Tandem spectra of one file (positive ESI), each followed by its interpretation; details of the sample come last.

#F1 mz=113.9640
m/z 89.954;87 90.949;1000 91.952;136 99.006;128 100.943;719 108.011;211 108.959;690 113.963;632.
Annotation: Likely inorganic or metal-containing ion. Elutes at 10.4 min.

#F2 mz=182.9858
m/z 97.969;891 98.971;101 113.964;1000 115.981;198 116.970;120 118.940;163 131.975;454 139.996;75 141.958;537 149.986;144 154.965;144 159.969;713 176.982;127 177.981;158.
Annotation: Likely inorganic or metal-containing ion. Elutes at 10.4 min.

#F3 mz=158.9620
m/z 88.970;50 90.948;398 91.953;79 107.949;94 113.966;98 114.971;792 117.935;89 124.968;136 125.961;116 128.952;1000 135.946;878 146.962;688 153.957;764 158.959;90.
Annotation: Likely inorganic or metal-containing ion. Elutes at 10.4 min.

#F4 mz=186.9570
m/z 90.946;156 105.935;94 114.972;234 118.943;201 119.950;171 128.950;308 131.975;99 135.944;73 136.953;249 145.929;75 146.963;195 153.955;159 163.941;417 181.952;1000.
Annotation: Likely inorganic or metal-containing ion. Elutes at 10.4 min.

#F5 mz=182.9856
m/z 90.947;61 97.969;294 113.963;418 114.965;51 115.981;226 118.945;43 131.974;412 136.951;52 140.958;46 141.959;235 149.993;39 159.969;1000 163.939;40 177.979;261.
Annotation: Likely inorganic or metal-containing ion. Elutes at 10.4 min.

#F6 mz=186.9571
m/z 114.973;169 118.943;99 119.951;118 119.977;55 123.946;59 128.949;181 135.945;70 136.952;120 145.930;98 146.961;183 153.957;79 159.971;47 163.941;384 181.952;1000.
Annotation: Likely inorganic or metal-containing ion. Elutes at 10.4 min.

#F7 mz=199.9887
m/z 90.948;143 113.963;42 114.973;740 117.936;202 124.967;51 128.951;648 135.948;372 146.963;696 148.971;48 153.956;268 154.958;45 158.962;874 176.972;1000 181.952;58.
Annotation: Likely inorganic or metal-containing ion. Elutes at 10.5 min.

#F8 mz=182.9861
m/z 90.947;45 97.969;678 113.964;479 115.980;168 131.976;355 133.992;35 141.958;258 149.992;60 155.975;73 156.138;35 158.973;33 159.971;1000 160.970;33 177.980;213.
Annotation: Likely inorganic or metal-containing ion. Elutes at 10.5 min.

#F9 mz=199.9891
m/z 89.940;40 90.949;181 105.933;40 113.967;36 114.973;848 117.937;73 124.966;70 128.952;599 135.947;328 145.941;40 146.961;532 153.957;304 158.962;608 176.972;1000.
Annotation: Likely inorganic or metal-containing ion. Elutes at 10.5 min.

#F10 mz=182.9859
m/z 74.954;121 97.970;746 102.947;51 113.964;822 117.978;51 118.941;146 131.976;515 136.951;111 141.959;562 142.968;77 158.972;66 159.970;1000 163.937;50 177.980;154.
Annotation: Likely inorganic or metal-containing ion. Elutes at 10.5 min.

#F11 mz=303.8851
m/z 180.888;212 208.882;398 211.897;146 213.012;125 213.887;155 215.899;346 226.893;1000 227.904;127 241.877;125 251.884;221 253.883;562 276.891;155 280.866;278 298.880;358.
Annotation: Likely inorganic or metal-containing ion. Elutes at 10.5 min.

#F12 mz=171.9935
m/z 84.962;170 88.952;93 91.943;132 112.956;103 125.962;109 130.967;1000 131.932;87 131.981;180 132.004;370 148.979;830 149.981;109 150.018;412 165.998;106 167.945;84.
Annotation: Likely inorganic or metal-containing ion. Elutes at 10.5 min.

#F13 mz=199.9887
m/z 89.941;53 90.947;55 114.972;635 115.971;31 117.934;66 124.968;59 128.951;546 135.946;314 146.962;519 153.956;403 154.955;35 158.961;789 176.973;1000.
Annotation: Likely inorganic or metal-containing ion. Elutes at 10.5 min.

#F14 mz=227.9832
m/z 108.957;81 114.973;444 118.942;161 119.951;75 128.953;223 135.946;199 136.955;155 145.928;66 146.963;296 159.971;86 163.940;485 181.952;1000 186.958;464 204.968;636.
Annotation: Likely inorganic or metal-containing ion. Elutes at 10.5 min.

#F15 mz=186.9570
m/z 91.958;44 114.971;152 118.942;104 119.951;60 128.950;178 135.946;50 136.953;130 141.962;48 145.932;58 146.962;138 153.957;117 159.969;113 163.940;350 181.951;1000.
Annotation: Likely inorganic or metal-containing ion. Elutes at 10.5 min.

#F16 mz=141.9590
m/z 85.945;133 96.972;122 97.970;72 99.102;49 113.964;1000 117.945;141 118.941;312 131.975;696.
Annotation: Likely inorganic or metal-containing ion. Elutes at 10.5 min.

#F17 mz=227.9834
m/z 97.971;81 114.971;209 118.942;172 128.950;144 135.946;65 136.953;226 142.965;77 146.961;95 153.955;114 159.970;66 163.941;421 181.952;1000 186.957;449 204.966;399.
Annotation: Likely inorganic or metal-containing ion. Elutes at 10.5 min.

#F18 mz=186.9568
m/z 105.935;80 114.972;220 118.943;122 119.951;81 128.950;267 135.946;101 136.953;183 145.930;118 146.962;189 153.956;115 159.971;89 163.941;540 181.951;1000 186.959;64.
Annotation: Likely inorganic or metal-containing ion. Elutes at 10.5 min.

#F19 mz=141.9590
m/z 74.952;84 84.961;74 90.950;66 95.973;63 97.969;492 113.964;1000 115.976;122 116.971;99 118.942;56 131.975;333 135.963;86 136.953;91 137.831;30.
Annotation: Likely inorganic or metal-containing ion. Elutes at 10.5 min.

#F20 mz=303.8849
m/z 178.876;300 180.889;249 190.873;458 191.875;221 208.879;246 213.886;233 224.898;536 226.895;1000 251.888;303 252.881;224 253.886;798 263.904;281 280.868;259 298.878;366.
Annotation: Likely inorganic or metal-containing ion. Elutes at 10.5 min.

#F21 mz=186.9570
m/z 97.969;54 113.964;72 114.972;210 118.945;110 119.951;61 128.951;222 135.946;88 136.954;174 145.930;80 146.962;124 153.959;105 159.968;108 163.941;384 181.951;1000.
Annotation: Likely inorganic or metal-containing ion. Elutes at 10.5 min.

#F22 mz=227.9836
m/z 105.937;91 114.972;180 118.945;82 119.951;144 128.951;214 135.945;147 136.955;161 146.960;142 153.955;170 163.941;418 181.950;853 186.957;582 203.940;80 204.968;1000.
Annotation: Likely inorganic or metal-containing ion. Elutes at 10.5 min.

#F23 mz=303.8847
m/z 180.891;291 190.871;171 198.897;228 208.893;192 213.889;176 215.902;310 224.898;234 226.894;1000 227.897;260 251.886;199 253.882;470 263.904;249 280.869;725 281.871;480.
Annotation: Likely inorganic or metal-containing ion. Elutes at 10.5 min.

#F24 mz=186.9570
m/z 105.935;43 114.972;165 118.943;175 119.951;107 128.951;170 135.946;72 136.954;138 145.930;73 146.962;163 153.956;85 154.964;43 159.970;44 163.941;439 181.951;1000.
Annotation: Likely inorganic or metal-containing ion. Elutes at 10.6 min.

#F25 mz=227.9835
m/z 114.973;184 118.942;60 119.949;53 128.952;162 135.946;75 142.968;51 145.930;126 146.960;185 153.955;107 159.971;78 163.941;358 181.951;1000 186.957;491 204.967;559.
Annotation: Likely inorganic or metal-containing ion. Elutes at 10.6 min.

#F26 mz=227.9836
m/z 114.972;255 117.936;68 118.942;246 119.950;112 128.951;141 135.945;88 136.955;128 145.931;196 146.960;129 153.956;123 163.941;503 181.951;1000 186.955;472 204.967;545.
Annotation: Likely inorganic or metal-containing ion. Elutes at 10.6 min.

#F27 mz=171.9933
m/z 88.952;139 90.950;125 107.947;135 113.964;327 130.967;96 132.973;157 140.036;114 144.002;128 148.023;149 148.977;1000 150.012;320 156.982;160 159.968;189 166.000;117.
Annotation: Likely inorganic or metal-containing ion. Elutes at 10.6 min.

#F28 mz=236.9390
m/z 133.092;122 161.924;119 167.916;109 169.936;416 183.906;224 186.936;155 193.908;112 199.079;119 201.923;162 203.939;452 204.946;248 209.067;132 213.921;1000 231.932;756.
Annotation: Likely inorganic or metal-containing ion. Elutes at 10.6 min.

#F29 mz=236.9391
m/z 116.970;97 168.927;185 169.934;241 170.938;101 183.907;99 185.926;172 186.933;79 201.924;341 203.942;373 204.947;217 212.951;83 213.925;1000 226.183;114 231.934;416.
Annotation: Likely inorganic or metal-containing ion. Elutes at 10.7 min.

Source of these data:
Sample origin: Homo sapiens
Mass spectrometer: maXis
Method: maXis QTOF LC-MS
Data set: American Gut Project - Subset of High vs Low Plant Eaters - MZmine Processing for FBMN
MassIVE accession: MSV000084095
